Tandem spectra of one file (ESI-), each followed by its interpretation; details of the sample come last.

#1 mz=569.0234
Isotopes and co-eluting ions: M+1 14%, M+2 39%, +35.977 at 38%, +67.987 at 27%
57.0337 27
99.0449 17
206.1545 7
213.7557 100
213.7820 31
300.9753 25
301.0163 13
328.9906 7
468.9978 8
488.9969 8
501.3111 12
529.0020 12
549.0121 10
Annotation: Unknown. Retention 419 s. Collision energy 40.

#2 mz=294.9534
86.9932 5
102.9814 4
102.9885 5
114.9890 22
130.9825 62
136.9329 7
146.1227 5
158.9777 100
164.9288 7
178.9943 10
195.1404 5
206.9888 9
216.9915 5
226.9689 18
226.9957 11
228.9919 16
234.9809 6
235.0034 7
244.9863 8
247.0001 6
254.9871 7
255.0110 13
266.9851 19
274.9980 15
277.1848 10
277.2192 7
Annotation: Reads as inorganic or metal-containing ion. This scan alone may not settle the call. The spectrum may be mixed. Retention 419 s. Collision energy 40.

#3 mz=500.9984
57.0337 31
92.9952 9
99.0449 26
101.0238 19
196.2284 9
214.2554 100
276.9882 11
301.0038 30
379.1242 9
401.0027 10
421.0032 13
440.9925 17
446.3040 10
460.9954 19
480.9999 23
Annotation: Unassigned. The spectrum may be mixed. Retention 421 s. Collision energy 40.

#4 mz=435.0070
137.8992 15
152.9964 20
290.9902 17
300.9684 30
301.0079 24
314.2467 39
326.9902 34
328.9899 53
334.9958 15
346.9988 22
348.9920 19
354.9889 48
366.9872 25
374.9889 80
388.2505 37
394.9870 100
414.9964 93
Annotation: Best ion formula, uncertain: C14H10F7N2O2S2-. This scan alone may not settle the call. The spectrum may be mixed. Retention 420 s. Collision energy 40.

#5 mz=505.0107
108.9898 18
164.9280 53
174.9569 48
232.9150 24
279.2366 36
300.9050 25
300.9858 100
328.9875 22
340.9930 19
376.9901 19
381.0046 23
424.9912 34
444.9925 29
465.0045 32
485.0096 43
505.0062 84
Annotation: Reads as inorganic or metal-containing ion. This scan alone may not settle the call. The spectrum may be mixed. Retention 420 s. Collision energy 40.

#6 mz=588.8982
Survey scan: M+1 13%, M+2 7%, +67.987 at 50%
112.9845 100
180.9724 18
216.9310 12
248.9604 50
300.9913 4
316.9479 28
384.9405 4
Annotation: Reads as inorganic or metal-containing ion. Retention 418 s. Collision energy 40.

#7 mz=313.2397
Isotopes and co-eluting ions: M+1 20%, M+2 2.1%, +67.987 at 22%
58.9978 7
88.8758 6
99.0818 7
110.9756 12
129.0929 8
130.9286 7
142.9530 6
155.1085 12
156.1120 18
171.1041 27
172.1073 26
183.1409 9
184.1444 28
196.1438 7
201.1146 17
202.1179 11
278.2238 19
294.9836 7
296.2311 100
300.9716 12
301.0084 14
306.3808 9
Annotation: The ion is C18H33O4-. This scan alone may not settle the call. Some main peaks are unassigned, so the spectrum may be mixed. Retention 420 s. Collision energy 40.

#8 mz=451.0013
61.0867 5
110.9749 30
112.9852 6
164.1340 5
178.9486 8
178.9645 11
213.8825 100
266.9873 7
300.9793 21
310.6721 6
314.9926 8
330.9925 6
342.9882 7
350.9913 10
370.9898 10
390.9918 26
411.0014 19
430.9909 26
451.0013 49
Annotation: Reads as inorganic or metal-containing ion. This scan alone may not settle the call. The spectrum may be mixed. Retention 421 s. Collision energy 40.

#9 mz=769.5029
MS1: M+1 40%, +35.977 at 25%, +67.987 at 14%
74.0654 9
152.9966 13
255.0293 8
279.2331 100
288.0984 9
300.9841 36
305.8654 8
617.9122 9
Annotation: Best ion formula, uncertain: C42H74O10P-. Retention 418 s. Collision energy 40.

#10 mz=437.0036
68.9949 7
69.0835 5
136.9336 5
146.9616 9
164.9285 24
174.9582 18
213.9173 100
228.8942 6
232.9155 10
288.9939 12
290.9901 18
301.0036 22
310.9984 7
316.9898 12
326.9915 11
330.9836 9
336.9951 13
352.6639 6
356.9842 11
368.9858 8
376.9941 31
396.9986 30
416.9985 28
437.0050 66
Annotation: Ranked ion formulas (unconfirmed): C18H14ClN2O5S2- 0.31. The spectrum may be mixed. Retention 418 s. Collision energy 40.

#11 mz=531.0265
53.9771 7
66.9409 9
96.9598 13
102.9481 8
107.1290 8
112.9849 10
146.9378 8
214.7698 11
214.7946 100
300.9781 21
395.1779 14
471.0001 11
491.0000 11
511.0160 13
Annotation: Reads as inorganic or metal-containing ion. The spectrum may be mixed. Retention 419 s. Collision energy 40.

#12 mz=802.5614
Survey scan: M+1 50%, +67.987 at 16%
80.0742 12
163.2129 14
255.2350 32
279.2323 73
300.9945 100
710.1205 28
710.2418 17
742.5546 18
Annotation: The ion is C43H81NO10P-. This scan alone may not settle the call. Retention 419 s. Collision energy 40.

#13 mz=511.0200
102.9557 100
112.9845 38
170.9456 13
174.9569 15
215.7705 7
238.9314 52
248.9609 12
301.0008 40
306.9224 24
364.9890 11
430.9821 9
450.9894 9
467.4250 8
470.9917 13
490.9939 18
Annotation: Reads as inorganic or metal-containing ion. The spectrum may be mixed. Retention 420 s. Collision energy 40.

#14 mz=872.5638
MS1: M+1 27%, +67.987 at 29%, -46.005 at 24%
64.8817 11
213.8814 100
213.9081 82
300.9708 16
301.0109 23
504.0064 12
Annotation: Best ion formula, uncertain: C46H83NO12P-. This scan alone may not settle the call. Some main peaks are unassigned, so the spectrum may be mixed. Retention 420 s. Collision energy 40.

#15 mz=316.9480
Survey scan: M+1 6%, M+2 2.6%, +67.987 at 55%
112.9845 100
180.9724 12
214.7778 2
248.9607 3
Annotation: Likely salt cluster ion: C5HO6F6Na2-. Retention 419 s. Collision energy 40.

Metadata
Source: Triticum aestivum
Acquired on: Thermo Q Exactive HF-X Orbitrap
Material: grain
Strain: Zhoumai 22
Extract: 80% methanol
Method: negative polarity, C18
Run details: chromatography: Reversed phase; Thermo Hypersil GOLD C18 (100 x 2.1mm, 1.9um); sample source: wheat grains
Title: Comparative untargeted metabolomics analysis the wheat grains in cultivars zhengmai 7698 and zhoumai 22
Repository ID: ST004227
